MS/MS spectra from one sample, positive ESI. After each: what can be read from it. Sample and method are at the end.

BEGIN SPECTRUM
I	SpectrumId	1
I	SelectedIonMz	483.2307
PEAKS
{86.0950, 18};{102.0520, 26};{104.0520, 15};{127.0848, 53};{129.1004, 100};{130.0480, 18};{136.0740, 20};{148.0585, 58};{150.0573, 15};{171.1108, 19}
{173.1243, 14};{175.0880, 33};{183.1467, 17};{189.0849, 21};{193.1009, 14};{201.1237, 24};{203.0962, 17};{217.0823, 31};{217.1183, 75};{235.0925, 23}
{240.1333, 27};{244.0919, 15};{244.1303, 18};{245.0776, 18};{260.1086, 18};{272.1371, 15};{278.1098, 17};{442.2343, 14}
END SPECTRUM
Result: Small ions: 86.0950 C5H12N+. Commonly read as 86.0950 (leucine or isoleucine immonium), though other structures fit. No confident formula. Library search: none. RT = 186 s

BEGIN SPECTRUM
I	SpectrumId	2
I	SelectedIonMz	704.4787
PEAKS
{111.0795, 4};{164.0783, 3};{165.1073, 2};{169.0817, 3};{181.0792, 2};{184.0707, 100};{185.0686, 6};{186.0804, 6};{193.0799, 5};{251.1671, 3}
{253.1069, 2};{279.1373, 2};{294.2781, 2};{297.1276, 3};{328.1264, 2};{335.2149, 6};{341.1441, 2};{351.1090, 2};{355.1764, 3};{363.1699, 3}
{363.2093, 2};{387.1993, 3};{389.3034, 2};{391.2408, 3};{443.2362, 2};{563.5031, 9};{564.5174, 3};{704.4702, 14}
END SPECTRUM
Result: A weak lead: PS 31:0, C37H72NO10P, [M+H-H2O]+. Estimated probability 0.56. RT = 534 s.
Fragment ions: 184.0707 = C5H15NO4P+; 563.5031 = C36H67O4+ loss of CH4NO5P

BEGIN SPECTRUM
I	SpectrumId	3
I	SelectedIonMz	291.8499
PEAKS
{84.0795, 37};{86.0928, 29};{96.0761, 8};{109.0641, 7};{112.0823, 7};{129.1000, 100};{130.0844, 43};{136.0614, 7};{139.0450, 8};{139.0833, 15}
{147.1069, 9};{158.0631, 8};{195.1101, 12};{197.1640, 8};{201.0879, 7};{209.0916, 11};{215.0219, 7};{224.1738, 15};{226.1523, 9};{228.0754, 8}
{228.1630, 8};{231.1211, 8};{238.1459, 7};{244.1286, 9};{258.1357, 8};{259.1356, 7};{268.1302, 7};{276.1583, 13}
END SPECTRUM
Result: Small ions: 84.0795 C5H10N+. Commonly read as 84.0795 (lysine or pipecolate immonium), though other structures fit. No confident formula. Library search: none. RT = 157 s

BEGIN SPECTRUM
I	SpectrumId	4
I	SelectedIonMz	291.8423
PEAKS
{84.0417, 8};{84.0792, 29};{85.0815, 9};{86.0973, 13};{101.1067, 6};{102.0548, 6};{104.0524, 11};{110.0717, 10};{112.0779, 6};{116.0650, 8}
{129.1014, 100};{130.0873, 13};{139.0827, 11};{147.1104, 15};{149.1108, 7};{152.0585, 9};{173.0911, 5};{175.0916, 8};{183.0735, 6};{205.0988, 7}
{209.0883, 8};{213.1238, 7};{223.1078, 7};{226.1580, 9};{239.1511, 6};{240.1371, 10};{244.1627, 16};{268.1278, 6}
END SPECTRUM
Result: Small ions: 86.0973 C5H12N+, 84.0792 C5H10N+. Commonly read as 84.0792 (lysine or pipecolate immonium), though other structures fit. No confident formula. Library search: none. RT = 159 s

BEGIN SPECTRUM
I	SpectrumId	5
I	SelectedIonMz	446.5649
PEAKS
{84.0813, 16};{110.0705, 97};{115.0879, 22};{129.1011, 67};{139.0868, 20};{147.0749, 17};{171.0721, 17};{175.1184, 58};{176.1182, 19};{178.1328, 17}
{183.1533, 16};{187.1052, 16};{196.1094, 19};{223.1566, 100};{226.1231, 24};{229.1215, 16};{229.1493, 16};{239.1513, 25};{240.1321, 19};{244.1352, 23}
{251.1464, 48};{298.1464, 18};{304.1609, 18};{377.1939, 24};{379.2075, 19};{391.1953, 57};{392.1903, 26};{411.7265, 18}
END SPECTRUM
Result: Small ions: 139.0868 C7H11N2O+, 84.0813 C5H10N+. Commonly read as 84.0813 (lysine or pipecolate immonium), though other structures fit. No confident formula. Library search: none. RT = 168 s

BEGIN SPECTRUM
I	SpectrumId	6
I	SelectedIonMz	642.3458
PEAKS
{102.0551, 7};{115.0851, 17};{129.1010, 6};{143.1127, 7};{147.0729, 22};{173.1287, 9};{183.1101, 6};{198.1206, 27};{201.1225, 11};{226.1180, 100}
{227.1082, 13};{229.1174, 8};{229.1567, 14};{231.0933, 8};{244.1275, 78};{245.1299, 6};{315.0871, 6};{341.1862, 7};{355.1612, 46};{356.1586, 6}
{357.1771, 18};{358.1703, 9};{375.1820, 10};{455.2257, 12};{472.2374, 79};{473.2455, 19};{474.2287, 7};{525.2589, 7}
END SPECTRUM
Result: Ion C28H48N7O10+, likely [M+H]+ of C28H47N7O10; structure open. A better scan would help confirm this. Estimated probability 0.72. RT = 198 s.
Fragment ions: 102.0551 = C4H8NO2+; 115.0851 = C5H11N2O+; 129.1010 = C6H13N2O+; 173.1287 = C8H17N2O2+; 201.1225 = C9H17N2O3+; 226.1180 = C10H16N3O3+; 229.1567 = C16H21O+; 231.0933 = C4H15N4O7+; 355.1612 = C15H23N4O6+; 525.2589 = C23H37N6O8+ loss of C5H11NO2

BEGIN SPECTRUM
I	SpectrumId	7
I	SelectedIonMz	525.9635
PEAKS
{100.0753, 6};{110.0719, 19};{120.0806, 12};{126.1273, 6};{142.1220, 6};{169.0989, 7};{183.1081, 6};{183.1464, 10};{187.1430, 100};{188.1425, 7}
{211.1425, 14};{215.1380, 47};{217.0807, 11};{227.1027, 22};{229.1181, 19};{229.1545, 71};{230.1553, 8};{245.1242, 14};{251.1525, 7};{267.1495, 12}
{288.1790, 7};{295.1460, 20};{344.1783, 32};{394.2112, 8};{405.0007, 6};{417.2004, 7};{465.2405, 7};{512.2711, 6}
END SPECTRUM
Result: Small ions: 126.1273 C8H16N+, 120.0806 C8H10N+. No confident formula. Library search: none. RT = 275 s

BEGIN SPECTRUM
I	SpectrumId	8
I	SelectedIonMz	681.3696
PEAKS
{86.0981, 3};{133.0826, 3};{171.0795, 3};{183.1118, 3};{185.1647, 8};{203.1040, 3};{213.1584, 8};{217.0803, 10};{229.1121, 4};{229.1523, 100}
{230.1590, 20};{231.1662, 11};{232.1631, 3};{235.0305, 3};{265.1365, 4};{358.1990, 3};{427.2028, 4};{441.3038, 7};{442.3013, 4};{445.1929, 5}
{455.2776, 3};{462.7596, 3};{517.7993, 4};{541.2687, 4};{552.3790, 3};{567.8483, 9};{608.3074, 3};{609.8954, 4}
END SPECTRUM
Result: No confident formula. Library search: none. RT = 270 s

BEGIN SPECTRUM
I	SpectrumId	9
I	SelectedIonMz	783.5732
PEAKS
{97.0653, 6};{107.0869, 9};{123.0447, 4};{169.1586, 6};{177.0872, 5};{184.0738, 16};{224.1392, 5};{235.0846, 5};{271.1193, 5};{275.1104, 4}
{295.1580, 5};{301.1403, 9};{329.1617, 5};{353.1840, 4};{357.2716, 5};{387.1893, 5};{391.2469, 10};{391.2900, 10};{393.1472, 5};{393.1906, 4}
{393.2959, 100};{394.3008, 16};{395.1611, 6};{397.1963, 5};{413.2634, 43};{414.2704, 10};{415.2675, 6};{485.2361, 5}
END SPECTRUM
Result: Small ions: 169.1586 C11H21O+, 97.0653 C6H9O+. No confident formula. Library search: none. RT = 582 s

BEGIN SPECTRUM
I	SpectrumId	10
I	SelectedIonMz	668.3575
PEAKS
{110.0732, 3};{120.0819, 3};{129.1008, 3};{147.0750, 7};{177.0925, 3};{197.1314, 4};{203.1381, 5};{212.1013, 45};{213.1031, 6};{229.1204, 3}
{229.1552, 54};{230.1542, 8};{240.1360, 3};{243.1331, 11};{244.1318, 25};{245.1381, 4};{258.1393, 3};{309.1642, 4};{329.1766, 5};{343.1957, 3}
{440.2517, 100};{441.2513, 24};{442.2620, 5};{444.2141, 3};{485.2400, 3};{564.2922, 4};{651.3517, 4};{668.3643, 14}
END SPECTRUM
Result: Ion C30H50N7O10+, likely [M+H]+ of C30H49N7O10; structure open. Class: Peptidomimetics. A better scan would help confirm this. Estimated probability 0.93. RT = 209 s.
Fragment ions: 147.0750 = C5H11N2O3+; 203.1381 = C9H19N2O3+; 212.1013 = C9H14N3O3+; 230.1542 = C15H20NO+; 244.1318 = C15H18NO2+; 440.2517 = C25H34N3O4+

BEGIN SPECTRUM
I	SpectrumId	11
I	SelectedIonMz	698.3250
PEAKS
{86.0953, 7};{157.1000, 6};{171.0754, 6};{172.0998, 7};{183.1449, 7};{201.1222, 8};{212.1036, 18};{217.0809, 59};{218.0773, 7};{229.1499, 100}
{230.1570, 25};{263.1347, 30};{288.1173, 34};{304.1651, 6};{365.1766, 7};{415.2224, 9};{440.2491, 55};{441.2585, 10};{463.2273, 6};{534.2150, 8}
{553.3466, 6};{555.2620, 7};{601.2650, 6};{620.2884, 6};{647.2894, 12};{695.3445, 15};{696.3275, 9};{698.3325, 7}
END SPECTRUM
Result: Small ions: 157.1000 C12H13+, 86.0953 C5H12N+. No confident formula. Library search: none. RT = 244 s

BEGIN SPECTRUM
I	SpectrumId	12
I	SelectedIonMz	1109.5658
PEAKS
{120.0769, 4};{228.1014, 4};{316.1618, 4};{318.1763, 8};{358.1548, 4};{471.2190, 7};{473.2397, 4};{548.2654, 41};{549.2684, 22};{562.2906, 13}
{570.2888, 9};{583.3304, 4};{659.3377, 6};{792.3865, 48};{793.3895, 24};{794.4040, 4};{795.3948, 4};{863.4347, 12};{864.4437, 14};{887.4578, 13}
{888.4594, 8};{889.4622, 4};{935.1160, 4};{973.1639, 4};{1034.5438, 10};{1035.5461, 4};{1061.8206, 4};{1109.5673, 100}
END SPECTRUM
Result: Tentative composition C57H77N10O13+. Estimated probability 0.69. RT = 276 s.
Ranked candidates for C57H76N10O13 [M+H]+: CC(NC(=O)C(NC(=O)C(N)Cc1ccccc1)C(C)C)C(=O)N1CCCC1C(=O)NC(Cc1ccccc1)C(=O)N1CCCC1C(=O)NC(CCC(=O)O)C(=O)NC(C(=O)NC(Cc1ccccc1)C(=O)NCC(=O)O)C(C)C: 14%; something else: 86%

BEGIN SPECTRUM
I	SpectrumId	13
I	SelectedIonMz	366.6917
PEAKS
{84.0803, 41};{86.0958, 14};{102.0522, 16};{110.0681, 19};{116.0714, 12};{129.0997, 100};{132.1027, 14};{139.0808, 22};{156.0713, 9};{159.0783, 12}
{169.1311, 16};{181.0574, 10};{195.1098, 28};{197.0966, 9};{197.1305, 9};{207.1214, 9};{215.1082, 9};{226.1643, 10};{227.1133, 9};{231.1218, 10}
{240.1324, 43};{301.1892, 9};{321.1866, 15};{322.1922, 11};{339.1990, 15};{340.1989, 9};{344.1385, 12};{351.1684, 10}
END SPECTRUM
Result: Small ions: 86.0958 C5H12N+, 84.0803 C5H10N+. Commonly read as 84.0803 (lysine or pipecolate immonium), though other structures fit. No confident formula. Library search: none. RT = 183 s

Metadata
Sample origin: Mus musculus
Mass spectrometer: maXis
Preparation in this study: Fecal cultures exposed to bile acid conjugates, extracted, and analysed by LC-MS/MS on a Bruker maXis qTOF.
Treatment: Phe-conjugated bile acid
Material: fecal culture
Dose: 25 uM
Method: LC-MS maXis
Title: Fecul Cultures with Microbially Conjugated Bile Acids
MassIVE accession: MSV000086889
